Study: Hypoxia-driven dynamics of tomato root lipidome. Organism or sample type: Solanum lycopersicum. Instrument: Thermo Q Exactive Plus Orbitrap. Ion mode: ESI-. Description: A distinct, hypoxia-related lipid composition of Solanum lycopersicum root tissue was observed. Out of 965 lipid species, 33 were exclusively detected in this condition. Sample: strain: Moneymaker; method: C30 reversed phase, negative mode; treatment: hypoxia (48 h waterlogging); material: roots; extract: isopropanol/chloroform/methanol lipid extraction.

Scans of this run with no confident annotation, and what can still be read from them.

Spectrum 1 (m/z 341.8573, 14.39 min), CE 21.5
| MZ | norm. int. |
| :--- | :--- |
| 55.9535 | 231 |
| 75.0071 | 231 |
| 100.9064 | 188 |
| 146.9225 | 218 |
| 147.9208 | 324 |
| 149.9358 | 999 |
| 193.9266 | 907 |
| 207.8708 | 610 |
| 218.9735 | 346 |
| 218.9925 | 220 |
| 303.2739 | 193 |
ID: Likely inorganic or metal-containing ion. Estimated probability 0.80.

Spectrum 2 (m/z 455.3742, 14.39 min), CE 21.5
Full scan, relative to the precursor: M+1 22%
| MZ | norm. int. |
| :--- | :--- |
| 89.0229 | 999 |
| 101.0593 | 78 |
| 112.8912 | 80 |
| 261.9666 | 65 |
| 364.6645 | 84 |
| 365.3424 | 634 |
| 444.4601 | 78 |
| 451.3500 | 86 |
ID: Best ion formula, uncertain: C27H51O5-. This scan alone may not settle the call.

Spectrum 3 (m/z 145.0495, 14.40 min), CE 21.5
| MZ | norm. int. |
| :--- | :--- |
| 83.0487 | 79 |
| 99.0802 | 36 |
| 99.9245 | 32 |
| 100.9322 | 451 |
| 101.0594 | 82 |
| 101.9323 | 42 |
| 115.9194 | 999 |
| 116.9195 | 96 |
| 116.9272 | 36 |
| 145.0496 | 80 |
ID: Likely inorganic or metal-containing ion. Estimated probability 0.80. The spectrum may be mixed.

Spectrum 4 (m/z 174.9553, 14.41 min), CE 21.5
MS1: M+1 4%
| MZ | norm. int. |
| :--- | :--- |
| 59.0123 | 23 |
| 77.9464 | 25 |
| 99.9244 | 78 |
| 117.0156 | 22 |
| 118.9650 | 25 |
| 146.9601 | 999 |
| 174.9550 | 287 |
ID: Likely inorganic or metal-containing ion. Estimated probability 0.80.

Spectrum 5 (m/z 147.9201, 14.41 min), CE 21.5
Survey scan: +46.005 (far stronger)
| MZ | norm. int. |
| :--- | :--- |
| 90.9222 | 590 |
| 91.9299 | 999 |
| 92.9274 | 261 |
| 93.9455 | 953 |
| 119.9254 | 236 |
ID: Likely inorganic or metal-containing ion. Estimated probability 0.80.

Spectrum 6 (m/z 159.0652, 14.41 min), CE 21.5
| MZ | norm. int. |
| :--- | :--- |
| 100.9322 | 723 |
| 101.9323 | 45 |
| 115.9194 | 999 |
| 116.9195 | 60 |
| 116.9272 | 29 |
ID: Likely inorganic or metal-containing ion. Estimated probability 0.80. The spectrum may be mixed.

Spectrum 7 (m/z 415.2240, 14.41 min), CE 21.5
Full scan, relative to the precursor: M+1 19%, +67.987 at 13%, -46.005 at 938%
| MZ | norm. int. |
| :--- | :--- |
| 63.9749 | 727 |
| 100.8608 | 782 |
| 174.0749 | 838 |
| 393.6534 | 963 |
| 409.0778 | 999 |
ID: Best ion formula, uncertain: C23H31N2O5-. This ion alone may not settle the call. Some main peaks are unassigned, so the spectrum may be mixed.

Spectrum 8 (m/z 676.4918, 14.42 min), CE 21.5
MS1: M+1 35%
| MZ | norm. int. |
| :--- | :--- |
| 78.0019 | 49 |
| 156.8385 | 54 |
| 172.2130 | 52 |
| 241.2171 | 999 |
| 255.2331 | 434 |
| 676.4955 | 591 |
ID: Probably PE 31:0, C36H72NO8P, as [M-H]-. Estimated probability 0.72.
Peaks:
  m/z 676.4955 precursor
  m/z 255.2331 C16H31O2-
  m/z 241.2171 C15H29O2-
